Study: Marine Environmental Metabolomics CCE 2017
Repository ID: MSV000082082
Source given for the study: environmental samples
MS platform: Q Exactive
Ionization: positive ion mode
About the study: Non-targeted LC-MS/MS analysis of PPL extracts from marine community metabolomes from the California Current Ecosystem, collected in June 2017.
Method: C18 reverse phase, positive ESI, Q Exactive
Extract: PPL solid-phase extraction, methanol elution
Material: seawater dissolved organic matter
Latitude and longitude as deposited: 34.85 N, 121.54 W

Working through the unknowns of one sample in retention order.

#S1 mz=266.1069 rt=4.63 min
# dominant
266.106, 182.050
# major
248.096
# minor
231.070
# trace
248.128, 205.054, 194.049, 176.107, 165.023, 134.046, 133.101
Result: Likely CSc1nc(NCC=C(C)CO)c2[nH]cnc2n1 (C11H15N5OS, [M+H]+). Likely class: Imidazopyrimidines.
Candidates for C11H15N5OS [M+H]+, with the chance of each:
- CSc1nc(NCC=C(C)CO)c2[nH]cnc2n1: 0.80
- none of these: 0.20
Assigned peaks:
- 266.106 = C11H16N5OS+ precursor
- 248.096 = C11H14N5S+
- 231.070 = C11H11N4S+
- 182.050 = C6H8N5S+ (piece *Nc1nc(SC)nc2nc[nH]c12)

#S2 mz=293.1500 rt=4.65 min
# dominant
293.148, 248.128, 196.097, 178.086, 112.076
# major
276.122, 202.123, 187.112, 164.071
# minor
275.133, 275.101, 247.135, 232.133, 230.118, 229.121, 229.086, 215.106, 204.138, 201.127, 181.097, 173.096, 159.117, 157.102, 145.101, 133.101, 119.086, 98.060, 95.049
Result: Ranked ion formulas (unconfirmed): C15H21N2O4+ (84% of fragment height). If right, neutral C15H20N2O4, [M+H]+. If C15H21N2O4+: peaks explained: 276.122 C15H18NO4+, 248.128 C14H18NO3+, 232.133 C14H18NO2+, 230.118 C14H16NO2+, 229.086 C14H13O3+, 215.106 C14H15O2+, 204.138 C13H18NO+, 202.123 C13H16NO+, 201.127 C14H17O+, 196.097 C10H14NO3+, 187.112 C13H15O+, 181.097 C9H13N2O2+, 178.086 C10H12NO2+, 173.096 C12H13O+, 164.071 C9H10NO2+, 159.117 C12H15+, 157.102 C12H13+, 119.086 C9H11+, 112.076 C6H10NO+, 98.060 C5H8NO+, 95.049 C6H7O+. Precursor loses CH3NO to 248.128.

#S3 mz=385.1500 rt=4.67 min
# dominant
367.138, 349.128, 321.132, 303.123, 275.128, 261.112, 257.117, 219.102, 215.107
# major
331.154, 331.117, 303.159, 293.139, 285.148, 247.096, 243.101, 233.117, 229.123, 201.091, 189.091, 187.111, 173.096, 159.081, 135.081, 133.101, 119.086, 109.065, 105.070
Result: Likely formula C18H24O9 ([M+H]+, ion C18H25O9+).
Assigned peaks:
- 367.138 = C18H23O8+
- 349.128 = C18H21O7+
- 331.117 = C18H19O6+
- 303.123 = C17H19O5+
- 293.139 = C16H21O5+
- 275.128 = C16H19O4+
- 261.112 = C15H17O4+
- 257.117 = C16H17O3+
- 247.096 = C14H15O4+
- 243.101 = C15H15O3+
- 233.117 = C14H17O3+
- 229.123 = C15H17O2+
- 219.102 = C13H15O3+
- 215.107 = C14H15O2+
- 201.091 = C13H13O2+
- 189.091 = C12H13O2+
- 187.111 = C13H15O+
- 173.096 = C12H13O+
- 159.081 = C11H11O+
- 135.081 = C9H11O+
- 119.086 = C9H11+
- 109.065 = C7H9O+
- 105.070 = C8H9+

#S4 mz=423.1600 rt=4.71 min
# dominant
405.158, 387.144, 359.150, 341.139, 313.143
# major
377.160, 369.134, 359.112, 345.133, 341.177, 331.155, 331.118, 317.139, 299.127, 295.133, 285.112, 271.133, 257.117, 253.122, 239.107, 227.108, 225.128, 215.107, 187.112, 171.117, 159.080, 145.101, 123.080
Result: Likely calcium adduct ion: CaC16H33NO7S+. This scan alone may not settle the call.

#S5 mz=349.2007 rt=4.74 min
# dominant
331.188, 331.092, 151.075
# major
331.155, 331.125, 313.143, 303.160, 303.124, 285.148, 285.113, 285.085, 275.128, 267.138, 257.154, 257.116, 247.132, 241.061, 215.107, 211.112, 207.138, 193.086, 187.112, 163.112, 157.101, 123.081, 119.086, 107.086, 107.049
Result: Ion formula C20H29O5+; adduct and structure open.
Assigned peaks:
- 303.160 = C18H23O4+
- 285.148 = C18H21O3+
- 275.128 = C16H19O4+
- 267.138 = C18H19O2+
- 257.154 = C17H21O2+
- 247.132 = C15H19O3+
- 215.107 = C14H15O2+
- 207.138 = C13H19O2+
- 193.086 = C11H13O3+
- 187.112 = C13H15O+
- 163.112 = C11H15O+
- 157.101 = C12H13+
- 151.075 = C9H11O2+
- 123.081 = C8H11O+
- 119.086 = C9H11+
- 107.086 = C8H11+
- 107.049 = C7H7O+

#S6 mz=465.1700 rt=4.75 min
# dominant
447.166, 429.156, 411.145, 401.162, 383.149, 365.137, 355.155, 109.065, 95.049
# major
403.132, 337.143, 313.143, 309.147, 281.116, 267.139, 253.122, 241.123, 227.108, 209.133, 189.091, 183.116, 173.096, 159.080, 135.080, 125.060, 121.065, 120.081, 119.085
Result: Reads as metal adduct ion.

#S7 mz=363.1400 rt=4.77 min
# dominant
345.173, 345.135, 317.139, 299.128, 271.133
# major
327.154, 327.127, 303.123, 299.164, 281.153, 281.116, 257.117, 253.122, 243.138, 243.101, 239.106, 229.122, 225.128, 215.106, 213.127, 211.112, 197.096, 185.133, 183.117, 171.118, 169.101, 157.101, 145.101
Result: Low-mass fragments fit 169.101 C13H13+, 157.101 C12H13+.

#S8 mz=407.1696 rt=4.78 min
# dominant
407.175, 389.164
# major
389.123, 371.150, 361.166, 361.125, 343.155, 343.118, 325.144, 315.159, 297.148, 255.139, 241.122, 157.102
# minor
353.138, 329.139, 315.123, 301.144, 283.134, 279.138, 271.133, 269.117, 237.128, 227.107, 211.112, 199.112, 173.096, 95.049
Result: Precursor loses 2 H2O to 371.150, 3 H2O to 353.138, C6H12O6 to 227.107. Low-mass fragments fit 157.102 C12H13+, 95.049 C6H7O+.

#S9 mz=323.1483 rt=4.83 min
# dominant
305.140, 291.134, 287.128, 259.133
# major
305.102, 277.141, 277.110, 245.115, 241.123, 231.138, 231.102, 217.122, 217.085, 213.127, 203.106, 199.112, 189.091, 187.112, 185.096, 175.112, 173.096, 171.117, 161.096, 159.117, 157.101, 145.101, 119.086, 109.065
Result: Precursor loses 2 H2O to 287.128, CH2O2 + H2O to 259.133, C6H10O5 to 161.096. Low-mass fragments fit 171.117 C13H15+, 159.117 C12H15+, 157.101 C12H13+, 119.086 C9H11+, 109.065 C7H9O+.

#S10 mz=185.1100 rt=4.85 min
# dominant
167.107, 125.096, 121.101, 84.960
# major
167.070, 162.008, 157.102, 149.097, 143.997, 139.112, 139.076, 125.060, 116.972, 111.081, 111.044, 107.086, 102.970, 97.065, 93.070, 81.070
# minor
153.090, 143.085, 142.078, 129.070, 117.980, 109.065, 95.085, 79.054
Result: Reads as inorganic or metal-containing ion. This scan alone may not settle the call.

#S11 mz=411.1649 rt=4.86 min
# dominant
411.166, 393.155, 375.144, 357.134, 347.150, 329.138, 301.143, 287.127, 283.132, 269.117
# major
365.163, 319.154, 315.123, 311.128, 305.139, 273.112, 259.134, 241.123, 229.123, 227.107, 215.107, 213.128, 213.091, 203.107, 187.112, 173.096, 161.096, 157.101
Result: Tentatively Bruceine D, CC1=CC(=O)C(O)C2(C)C1CC1OC(=O)C(O)C3(O)C4(C)OCC13C2C(O)C4O or a related isomer (C20H26O9, [M+H]+).
Assigned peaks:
- 411.166 = C20H27O9+ precursor
- 393.155 = C20H25O8+
- 375.144 = C20H23O7+
- 357.134 = C20H21O6+
- 347.150 = C19H23O6+
- 329.138 = C19H21O5+
- 319.154 = C18H23O5+
- 315.123 = C18H19O5+
- 311.128 = C19H19O4+
- 305.139 = C17H21O5+
- 301.143 = C18H21O4+
- 287.127 = C17H19O4+
- 283.132 = C18H19O3+
- 273.112 = C16H17O4+
- 269.117 = C17H17O3+
- 259.134 = C16H19O3+
- 241.123 = C16H17O2+
- 229.123 = C15H17O2+
- 227.107 = C15H15O2+
- 215.107 = C14H15O2+
- 213.128 = C15H17O+
- 213.091 = C14H13O2+
- 203.107 = C13H15O2+
- 187.112 = C13H15O+
- 173.096 = C12H13O+
- 161.096 = C11H13O+
- 157.101 = C12H13+

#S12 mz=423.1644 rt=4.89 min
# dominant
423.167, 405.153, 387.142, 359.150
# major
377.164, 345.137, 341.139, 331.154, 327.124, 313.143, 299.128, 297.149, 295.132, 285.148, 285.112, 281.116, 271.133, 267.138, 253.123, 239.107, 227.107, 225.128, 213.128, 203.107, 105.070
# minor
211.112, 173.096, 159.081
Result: Likely formula C21H26O9 ([M+H]+, ion C21H27O9+). Likely class: Prenol lipids.
Assigned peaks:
- 423.167 = C21H27O9+ precursor
- 359.150 = C20H23O6+
- 341.139 = C20H21O5+
- 331.154 = C19H23O5+
- 313.143 = C19H21O4+
- 299.128 = C18H19O4+
- 297.149 = C19H21O3+
- 295.132 = C19H19O3+
- 285.148 = C18H21O3+
- 285.112 = C17H17O4+
- 271.133 = C17H19O3+
- 267.138 = C18H19O2+
- 253.123 = C17H17O2+
- 239.107 = C16H15O2+
- 227.107 = C15H15O2+
- 225.128 = C16H17O+
- 213.128 = C15H17O+
- 211.112 = C15H15O+
- 203.107 = C13H15O2+
- 173.096 = C12H13O+
- 159.081 = C11H11O+
- 105.070 = C8H9+

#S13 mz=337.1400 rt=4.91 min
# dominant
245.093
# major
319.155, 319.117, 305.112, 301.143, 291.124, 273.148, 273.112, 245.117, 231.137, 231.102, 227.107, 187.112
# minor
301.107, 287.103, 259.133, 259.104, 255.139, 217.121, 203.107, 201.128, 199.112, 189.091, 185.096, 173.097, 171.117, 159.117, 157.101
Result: Low-mass fragments fit 171.117 C13H15+, 159.117 C12H15+, 157.101 C12H13+.

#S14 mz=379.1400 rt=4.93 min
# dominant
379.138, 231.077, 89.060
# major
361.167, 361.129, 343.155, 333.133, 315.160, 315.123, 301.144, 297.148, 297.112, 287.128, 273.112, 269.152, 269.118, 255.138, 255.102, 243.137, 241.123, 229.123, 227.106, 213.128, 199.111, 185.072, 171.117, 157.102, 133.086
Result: Ion formula probably C19H23O8+.
Assigned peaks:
- 379.138 = C19H23O8+ precursor
- 361.129 = C19H21O7+
- 333.133 = C18H21O6+
- 315.123 = C18H19O5+
- 301.144 = C18H21O4+
- 297.112 = C18H17O4+
- 287.128 = C17H19O4+
- 273.112 = C16H17O4+
- 269.118 = C17H17O3+
- 255.138 = C17H19O2+
- 255.102 = C16H15O3+
- 243.137 = C16H19O2+
- 241.123 = C16H17O2+
- 229.123 = C15H17O2+
- 227.106 = C15H15O2+
- 213.128 = C15H17O+
- 199.111 = C14H15O+
- 171.117 = C13H15+
- 157.102 = C12H13+
- 89.060 = C4H9O2+

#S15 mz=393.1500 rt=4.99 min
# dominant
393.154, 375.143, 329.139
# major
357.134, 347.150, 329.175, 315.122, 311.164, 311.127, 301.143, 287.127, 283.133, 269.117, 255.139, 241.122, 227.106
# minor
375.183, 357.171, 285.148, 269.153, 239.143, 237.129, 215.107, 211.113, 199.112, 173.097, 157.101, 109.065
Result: Likely calcium adduct ion: CaC15H31NO6S+.

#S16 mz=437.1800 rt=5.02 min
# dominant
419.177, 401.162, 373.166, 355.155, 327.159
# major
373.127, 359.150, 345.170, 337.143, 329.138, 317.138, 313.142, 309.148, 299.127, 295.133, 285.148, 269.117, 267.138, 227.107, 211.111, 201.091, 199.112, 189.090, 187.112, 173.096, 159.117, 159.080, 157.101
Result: Likely formula C22H28O9 ([M+H]+, ion C22H29O9+).
Assigned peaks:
- 373.166 = C21H25O6+
- 355.155 = C21H23O5+
- 345.170 = C20H25O5+
- 337.143 = C21H21O4+
- 329.138 = C19H21O5+
- 327.159 = C20H23O4+
- 317.138 = C18H21O5+
- 299.127 = C18H19O4+
- 295.133 = C19H19O3+
- 285.148 = C18H21O3+
- 269.117 = C17H17O3+
- 267.138 = C18H19O2+
- 227.107 = C15H15O2+
- 211.111 = C15H15O+
- 201.091 = C13H13O2+
- 199.112 = C14H15O+
- 189.090 = C12H13O2+
- 187.112 = C13H15O+
- 173.096 = C12H13O+
- 159.117 = C12H15+
- 159.080 = C11H11O+
- 157.101 = C12H13+

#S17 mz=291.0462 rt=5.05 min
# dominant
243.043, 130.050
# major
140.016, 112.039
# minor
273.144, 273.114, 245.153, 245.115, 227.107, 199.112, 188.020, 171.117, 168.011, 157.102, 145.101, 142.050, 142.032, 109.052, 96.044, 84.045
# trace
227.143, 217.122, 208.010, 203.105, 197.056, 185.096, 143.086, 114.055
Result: Likely formula C10H14N2O4S2 ([M+H]+, ion C10H15N2O4S2+). Likely class: Carboxylic acids and derivatives.
Assigned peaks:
- 243.043 = C9H11N2O4S+
- 208.010 = C6H10NO3S2+
- 197.056 = C8H9N2O4+
- 188.020 = C7H10NOS2+
- 168.011 = C7H6NO2S+
- 142.050 = C6H8NO3+
- 142.032 = C6H8NOS+
- 140.016 = C6H6NOS+
- 130.050 = C5H8NO3+
- 114.055 = C5H8NO2+
- 112.039 = C5H6NO2+
- 96.044 = C5H6NO+
- 84.045 = C4H6NO+

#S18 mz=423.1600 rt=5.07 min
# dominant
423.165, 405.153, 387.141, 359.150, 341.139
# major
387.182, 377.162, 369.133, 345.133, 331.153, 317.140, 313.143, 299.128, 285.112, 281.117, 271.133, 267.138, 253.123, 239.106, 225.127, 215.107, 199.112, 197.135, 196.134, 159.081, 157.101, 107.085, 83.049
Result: Likely calcium adduct ion: CaC16H33NO7S+. This scan alone may not settle the call.

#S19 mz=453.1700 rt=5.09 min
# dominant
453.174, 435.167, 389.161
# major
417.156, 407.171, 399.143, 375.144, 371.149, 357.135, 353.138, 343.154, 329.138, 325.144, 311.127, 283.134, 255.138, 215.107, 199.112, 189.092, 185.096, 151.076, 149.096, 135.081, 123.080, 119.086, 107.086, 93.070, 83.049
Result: Low-mass fragments fit 151.076 C9H11O2+, 149.096 C10H13O+, 135.081 C9H11O+, 123.080 C8H11O+, 119.086 C9H11+, 107.086 C8H11+, 93.070 C7H9+, 83.049 C5H7O+.
